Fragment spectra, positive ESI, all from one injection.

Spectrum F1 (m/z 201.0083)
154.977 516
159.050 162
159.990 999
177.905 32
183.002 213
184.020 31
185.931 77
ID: Likely inorganic or metal-containing ion. This scan alone may not settle the call. Confidence 0.78. The spectrum may be mixed. Retention 1.5 min. CE 35.

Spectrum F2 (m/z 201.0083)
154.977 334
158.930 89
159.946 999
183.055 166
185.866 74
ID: Likely inorganic or metal-containing ion. Confidence 0.65. The spectrum may be mixed. Retention 2.0 min. CE 35.

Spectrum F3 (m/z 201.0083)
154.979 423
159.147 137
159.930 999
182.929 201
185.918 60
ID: Likely inorganic or metal-containing ion. Confidence 0.65. The spectrum may be mixed. Retention 2.0 min. CE 35.

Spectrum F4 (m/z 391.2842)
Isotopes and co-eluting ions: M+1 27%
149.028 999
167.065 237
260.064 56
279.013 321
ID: Ion formula probably C24H39O4+. Some main peaks are unassigned, so the spectrum may be mixed. Retention 2.5 min. CE 35.

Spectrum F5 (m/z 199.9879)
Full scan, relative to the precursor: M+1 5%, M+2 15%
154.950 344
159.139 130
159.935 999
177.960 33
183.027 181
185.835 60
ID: Likely inorganic or metal-containing ion. Confidence 0.65. Retention 2.2 min. CE 35.

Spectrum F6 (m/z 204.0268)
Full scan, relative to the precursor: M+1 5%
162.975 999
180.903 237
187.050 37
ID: Likely inorganic or metal-containing ion. Confidence 0.80. Retention 2.9 min. CE 35.

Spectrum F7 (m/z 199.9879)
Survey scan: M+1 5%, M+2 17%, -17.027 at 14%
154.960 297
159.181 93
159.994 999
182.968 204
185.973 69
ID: Likely inorganic or metal-containing ion. This scan alone may not settle the call. Confidence 0.78. Retention 2.5 min. CE 35.

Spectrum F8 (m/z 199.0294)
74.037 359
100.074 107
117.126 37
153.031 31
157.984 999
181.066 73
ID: Likely inorganic or metal-containing ion. This scan alone may not settle the call. Confidence 0.78. The spectrum may be mixed. Retention 1.4 min. CE 35.

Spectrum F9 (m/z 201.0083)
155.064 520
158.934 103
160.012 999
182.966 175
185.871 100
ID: Likely inorganic or metal-containing ion. This scan alone may not settle the call. Confidence 0.78. The spectrum may be mixed. Retention 1.5 min. CE 35.

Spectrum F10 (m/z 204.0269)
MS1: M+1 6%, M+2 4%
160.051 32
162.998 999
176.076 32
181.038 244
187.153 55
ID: Likely inorganic or metal-containing ion. This scan alone may not settle the call. Confidence 0.78. Retention 2.9 min. CE 35.

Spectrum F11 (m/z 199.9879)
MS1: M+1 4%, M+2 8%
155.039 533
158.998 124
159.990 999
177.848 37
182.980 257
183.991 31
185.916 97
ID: Likely inorganic or metal-containing ion. This scan alone may not settle the call. Confidence 0.78. Retention 2.1 min. CE 35.

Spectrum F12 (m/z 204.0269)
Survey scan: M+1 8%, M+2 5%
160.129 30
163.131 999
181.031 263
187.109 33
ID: Likely inorganic or metal-containing ion. This scan alone may not settle the call. Confidence 0.78. Retention 2.7 min. CE 35.

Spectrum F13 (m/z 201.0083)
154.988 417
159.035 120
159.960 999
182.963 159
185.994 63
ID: Probably not a sample metabolite as such: iron adduct ion, FeC7H10N2Na+. Confidence 0.68. The spectrum may be mixed. Retention 1.4 min. CE 35.

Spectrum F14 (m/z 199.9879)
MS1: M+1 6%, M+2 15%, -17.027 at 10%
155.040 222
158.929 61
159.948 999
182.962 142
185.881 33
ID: Likely inorganic or metal-containing ion. Confidence 0.65. Retention 2.3 min. CE 35.

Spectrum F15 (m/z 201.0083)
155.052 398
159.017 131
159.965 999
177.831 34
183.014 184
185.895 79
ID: Likely inorganic or metal-containing ion. This scan alone may not settle the call. Confidence 0.78. The spectrum may be mixed. Retention 1.6 min. CE 35.

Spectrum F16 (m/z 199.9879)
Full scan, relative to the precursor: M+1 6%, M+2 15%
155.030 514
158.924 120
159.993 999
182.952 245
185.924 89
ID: Likely inorganic or metal-containing ion. This scan alone may not settle the call. Confidence 0.78. Retention 2.4 min. CE 35.

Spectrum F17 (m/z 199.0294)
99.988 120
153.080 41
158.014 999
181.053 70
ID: Likely inorganic or metal-containing ion. This scan alone may not settle the call. Confidence 0.78. The spectrum may be mixed. Retention 1.4 min. CE 35.

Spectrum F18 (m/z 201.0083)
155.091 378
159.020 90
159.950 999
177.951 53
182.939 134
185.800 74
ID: Likely inorganic or metal-containing ion. This scan alone may not settle the call. Confidence 0.78. The spectrum may be mixed. Retention 1.4 min. CE 35.

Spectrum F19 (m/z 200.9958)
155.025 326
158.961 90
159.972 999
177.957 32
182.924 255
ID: Likely inorganic or metal-containing ion. Confidence 0.65. The spectrum may be mixed. Retention 3.0 min. CE 35.

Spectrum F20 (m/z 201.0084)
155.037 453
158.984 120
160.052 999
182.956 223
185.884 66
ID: Likely inorganic or metal-containing ion. This scan alone may not settle the call. Confidence 0.78. The spectrum may be mixed. Retention 2.1 min. CE 35.

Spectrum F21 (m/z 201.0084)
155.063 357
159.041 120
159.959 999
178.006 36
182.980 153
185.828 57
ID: Likely inorganic or metal-containing ion. This scan alone may not settle the call. Confidence 0.78. The spectrum may be mixed. Retention 1.6 min. CE 35.

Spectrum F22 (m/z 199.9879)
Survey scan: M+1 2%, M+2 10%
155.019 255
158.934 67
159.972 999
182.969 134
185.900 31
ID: Likely inorganic or metal-containing ion. Confidence 0.65. Retention 2.0 min. CE 35.

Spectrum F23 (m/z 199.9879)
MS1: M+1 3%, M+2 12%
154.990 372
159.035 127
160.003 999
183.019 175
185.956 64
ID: Likely inorganic or metal-containing ion. This scan alone may not settle the call. Confidence 0.78. Retention 1.9 min. CE 35.

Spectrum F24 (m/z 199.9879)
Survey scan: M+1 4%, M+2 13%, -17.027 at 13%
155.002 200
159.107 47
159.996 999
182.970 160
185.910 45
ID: Likely inorganic or metal-containing ion. This scan alone may not settle the call. Confidence 0.78. Retention 2.5 min. CE 35.

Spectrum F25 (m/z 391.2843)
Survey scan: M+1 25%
149.023 999 C8H5O3+
167.087 215 C13H11+
260.169 118
260.858 33
279.041 365
ID: Ion formula probably C24H39O4+. Confidence 0.66. Retention 2.6 min. CE 35.

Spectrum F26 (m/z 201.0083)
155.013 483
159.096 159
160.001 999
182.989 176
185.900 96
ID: Likely inorganic or metal-containing ion. This scan alone may not settle the call. Confidence 0.78. The spectrum may be mixed. Retention 1.7 min. CE 35.

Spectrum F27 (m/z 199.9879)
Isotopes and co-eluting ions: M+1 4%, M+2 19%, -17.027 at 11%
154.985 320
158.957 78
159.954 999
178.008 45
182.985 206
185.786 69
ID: Likely inorganic or metal-containing ion. Confidence 0.65. Retention 2.9 min. CE 35.

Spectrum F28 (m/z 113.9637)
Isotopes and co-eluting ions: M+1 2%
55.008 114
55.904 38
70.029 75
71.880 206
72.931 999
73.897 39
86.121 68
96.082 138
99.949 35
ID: Likely inorganic or metal-containing ion. Confidence 0.65. Retention 1.7 min. CE 35.

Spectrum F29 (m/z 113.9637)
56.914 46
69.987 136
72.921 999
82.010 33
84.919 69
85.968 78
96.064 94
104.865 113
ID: Likely inorganic or metal-containing ion. Confidence 0.65. Retention 2.1 min. CE 35.

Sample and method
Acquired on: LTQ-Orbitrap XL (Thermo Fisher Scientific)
Run details: a blank or control run
Study: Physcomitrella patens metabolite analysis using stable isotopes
